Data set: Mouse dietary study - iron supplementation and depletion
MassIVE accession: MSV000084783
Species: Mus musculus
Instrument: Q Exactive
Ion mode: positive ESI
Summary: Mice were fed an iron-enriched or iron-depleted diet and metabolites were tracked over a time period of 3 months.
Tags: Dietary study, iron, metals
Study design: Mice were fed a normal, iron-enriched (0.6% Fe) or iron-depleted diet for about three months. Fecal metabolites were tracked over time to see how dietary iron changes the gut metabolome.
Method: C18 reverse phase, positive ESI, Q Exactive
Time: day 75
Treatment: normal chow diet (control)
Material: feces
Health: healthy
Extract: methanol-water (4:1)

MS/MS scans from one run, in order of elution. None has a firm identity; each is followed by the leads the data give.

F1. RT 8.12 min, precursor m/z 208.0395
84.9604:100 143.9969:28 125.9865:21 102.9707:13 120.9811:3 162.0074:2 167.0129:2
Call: Likely calcium adduct ion: CaC7H10N3O2+.

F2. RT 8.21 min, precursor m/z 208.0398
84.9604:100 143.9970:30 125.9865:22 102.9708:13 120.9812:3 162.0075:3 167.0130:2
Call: Likely calcium adduct ion: CaC7H10N3O2+.

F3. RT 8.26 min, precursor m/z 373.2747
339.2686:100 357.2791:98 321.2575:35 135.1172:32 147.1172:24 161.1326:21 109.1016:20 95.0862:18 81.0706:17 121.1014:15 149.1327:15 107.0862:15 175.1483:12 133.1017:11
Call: Composition C24H37O3+; not identified further.

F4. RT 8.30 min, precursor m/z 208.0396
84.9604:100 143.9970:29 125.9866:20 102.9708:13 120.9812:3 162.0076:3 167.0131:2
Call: Likely calcium adduct ion: CaC7H10N3O2+.

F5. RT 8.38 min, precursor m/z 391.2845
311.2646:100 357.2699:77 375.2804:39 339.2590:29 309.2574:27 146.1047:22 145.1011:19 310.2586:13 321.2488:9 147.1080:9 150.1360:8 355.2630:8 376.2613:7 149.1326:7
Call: Composition C24H39O4+; not identified further. This scan alone may not settle the call. Some main peaks are unassigned, so the spectrum may be mixed.

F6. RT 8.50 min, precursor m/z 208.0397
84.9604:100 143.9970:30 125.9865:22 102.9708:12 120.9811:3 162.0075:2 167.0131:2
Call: Likely calcium adduct ion: CaC7H10N3O2+.

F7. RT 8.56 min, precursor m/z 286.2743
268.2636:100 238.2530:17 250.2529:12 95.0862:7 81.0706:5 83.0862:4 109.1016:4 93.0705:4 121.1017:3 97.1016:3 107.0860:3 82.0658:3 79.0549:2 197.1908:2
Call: C17H36NO2+; most likely C17H35NO2 as [M+H]+. No structure assigned.
Peak formulas, by exact mass: 81.0706 C6H9+; 95.0862 C7H11+; 238.2530 C16H32N+ (CH4O2 lost); 250.2529 C17H32N+ (2 H2O lost); 268.2636 C17H34NO+ (H2O lost)

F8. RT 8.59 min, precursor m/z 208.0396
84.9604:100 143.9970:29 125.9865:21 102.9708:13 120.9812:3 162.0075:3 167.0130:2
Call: Likely calcium adduct ion: CaC7H10N3O2+.

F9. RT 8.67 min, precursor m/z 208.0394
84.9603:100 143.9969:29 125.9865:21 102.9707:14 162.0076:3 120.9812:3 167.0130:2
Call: Likely calcium adduct ion: CaC7H10N3O2+.

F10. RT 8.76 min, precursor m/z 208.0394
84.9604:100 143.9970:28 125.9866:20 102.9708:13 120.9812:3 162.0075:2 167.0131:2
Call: Likely calcium adduct ion: CaC7H10N3O2+.

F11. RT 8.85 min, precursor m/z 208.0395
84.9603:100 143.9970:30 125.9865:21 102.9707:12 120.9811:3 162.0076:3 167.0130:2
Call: Likely calcium adduct ion: CaC7H10N3O2+.

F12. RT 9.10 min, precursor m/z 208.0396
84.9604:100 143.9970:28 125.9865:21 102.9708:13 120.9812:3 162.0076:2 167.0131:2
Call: Likely calcium adduct ion: CaC7H10N3O2+.

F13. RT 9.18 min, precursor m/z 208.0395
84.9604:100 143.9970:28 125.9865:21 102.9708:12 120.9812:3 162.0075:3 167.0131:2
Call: Likely calcium adduct ion: CaC7H10N3O2+.

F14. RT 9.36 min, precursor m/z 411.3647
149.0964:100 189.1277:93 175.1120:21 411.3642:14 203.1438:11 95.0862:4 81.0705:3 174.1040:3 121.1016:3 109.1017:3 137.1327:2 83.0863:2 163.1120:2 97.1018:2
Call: Tentatively CC(C)=CCCC(C)CCCC(C)=CCCC1(C)CCc2cc(C)c(C)c(C)c2O1 or a related isomer (C29H46O, [M+H]+).
Structure candidates, most likely first: CC(C)=CCCC(C)CCCC(C)=CCCC1(C)CCc2cc(C)c(C)c(C)c2O1 as [M+H]+, p=9%; CC(C)=CCCC(C)CCCC(C)CCCC1(C)CCc2c(C)c(O)c(C)c(C)c2O1 as [M+H-H2O]+, p=6%; CC(C)=CCCC(C)CCCC(C)=CCCC1(C)CCc2c(C)cc(C)c(C)c2O1 as [M+H]+ (in silico), p=3%; other, p=82%
Peak formulas, by exact mass: 149.0964 C10H13O+; 175.1120 C12H15O+; 189.1277 C13H17O+; 203.1438 C14H19O+; 411.3642 precursor

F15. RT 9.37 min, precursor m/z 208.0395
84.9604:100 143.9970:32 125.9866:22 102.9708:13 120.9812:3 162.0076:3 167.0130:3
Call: Likely calcium adduct ion: CaC7H10N3O2+.

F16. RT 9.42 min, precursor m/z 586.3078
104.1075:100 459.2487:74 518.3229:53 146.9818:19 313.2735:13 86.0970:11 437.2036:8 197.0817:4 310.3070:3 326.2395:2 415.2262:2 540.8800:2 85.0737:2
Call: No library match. No confident formula. Fragments with one fitting formula: 104.1075 C5H14NO+, 86.0970 C5H12N+. Possible markers: 104.1075 (choline).

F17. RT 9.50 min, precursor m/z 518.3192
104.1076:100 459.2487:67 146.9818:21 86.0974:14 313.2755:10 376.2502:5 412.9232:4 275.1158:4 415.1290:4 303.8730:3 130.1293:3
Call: Probably LPC 16:0, C24H50NO7P, as [M+Na]+.
Peak formulas, by exact mass: 86.0974 C5H12N+; 104.1076 C5H14NO+; 146.9818 C2H5NaO4P+; 313.2755 C19H37O3+; 459.2487 C21H41NaO7P+ (C3H9N lost)

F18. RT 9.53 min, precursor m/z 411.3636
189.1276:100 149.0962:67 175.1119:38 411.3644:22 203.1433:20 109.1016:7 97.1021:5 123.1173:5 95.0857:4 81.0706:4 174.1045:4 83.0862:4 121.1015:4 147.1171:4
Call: Tentatively CC(C)=CCCC(C)CCCC(C)=CCCC1(C)CCc2cc(C)c(C)c(C)c2O1 or a related isomer (C29H46O, [M+H]+).
Structure candidates, most likely first: CC(C)=CCCC(C)CCCC(C)=CCCC1(C)CCc2cc(C)c(C)c(C)c2O1 as [M+H]+, p=9%; CC(C)=CCCC(C)CCCC(C)CCCC1(C)CCc2c(C)c(O)c(C)c(C)c2O1 as [M+H-H2O]+, p=6%; CC(C)=CCCC(C)CCCC(C)=CCCC1(C)CCc2c(C)cc(C)c(C)c2O1 as [M+H]+ (in silico), p=3%; other, p=82%
Peak formulas, by exact mass: 81.0706 C6H9+; 95.0857 C7H11+; 97.1021 C7H13+; 109.1016 C8H13+; 123.1173 C9H15+; 149.0962 C10H13O+; 175.1119 C12H15O+; 189.1276 C13H17O+; 203.1433 C14H19O+; 411.3644 precursor

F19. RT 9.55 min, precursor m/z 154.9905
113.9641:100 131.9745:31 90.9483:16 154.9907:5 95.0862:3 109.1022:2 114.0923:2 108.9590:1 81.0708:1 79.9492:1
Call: Likely iron adduct ion: FeC4H7N2O+.

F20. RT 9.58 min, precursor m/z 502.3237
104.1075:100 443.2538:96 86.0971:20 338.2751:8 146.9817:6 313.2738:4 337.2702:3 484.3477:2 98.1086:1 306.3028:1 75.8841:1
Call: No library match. No confident formula. Fragments with one fitting formula: 104.1075 C5H14NO+, 86.0971 C5H12N+. Possible markers: 104.1075 (choline), 86.0971 (leucine or isoleucine immonium).

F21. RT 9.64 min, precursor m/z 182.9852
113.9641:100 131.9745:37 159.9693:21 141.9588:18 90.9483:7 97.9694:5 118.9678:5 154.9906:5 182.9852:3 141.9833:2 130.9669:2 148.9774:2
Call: Likely inorganic or metal-containing ion.

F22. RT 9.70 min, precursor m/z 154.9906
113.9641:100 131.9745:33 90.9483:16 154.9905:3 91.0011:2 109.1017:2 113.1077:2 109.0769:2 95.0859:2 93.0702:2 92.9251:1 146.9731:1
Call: Likely inorganic or metal-containing ion.

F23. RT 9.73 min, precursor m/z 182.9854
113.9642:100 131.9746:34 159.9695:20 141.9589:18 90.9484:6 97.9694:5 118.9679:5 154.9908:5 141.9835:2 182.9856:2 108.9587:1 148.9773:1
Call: Likely inorganic or metal-containing ion.

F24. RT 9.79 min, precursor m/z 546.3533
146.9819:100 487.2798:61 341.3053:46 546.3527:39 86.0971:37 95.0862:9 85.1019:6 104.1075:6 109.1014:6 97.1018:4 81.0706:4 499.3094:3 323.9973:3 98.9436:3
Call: C26H54NNaO7P+; most likely C26H54NO7P as [M+Na]+. No structure assigned. Likely class: Glycerophospholipids.
Peak formulas, by exact mass: 85.1019 C6H13+; 86.0971 C5H12N+; 95.0862 C7H11+; 104.1075 C5H14NO+; 109.1014 C8H13+; 146.9819 C2H5NaO4P+; 341.3053 C21H41O3+; 487.2798 C23H45NaO7P+ (C3H9N lost); 546.3527 precursor

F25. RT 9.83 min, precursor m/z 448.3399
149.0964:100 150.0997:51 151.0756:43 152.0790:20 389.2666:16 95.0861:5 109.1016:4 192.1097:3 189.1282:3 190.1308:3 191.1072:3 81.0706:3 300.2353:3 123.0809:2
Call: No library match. No confident formula. Losses from the precursor: C3H9N to 389.2666. Fragments with one fitting formula: 149.0964 C10H13O+.

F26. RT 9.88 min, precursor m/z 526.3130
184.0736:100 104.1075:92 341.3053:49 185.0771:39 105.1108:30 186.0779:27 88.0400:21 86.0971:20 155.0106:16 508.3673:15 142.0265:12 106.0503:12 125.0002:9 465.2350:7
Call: Tentatively the lipid LPS 18:0 (C24H48NO9P, [M+H]+).
Peak formulas, by exact mass: 86.0971 C5H12N+; 88.0400 C3H6NO2+; 104.1075 C5H14NO+; 106.0503 C3H8NO3+; 125.0002 C2H6O4P+; 142.0265 C2H9NO4P+; 155.0106 C3H8O5P+; 184.0736 C5H15NO4P+; 341.3053 C21H41O3+

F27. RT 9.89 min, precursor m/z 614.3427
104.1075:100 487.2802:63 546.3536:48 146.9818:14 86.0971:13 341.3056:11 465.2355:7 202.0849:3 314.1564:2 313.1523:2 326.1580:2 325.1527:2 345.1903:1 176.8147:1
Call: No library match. No confident formula. Fragments with one fitting formula: 104.1075 C5H14NO+, 86.0971 C5H12N+. Possible markers: 104.1075 (choline).

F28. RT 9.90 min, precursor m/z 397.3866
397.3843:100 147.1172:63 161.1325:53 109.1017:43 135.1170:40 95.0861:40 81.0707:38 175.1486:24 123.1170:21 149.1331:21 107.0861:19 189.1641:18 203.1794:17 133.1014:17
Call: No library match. Ranked ion formulas (unconfirmed): C26H53S+ (100% of fragment height). Fragments with one fitting formula: 161.1325 C12H17+, 149.1331 C11H17+, 147.1172 C11H15+, 135.1170 C10H15+, 133.1014 C10H13+, 123.1170 C9H15+, 109.1017 C8H13+, 107.0861 C8H11+, 95.0861 C7H11+, 81.0707 C6H9+.

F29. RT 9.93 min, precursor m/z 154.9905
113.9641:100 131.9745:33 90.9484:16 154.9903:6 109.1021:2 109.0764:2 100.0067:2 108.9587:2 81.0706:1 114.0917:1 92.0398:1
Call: Likely inorganic or metal-containing ion.
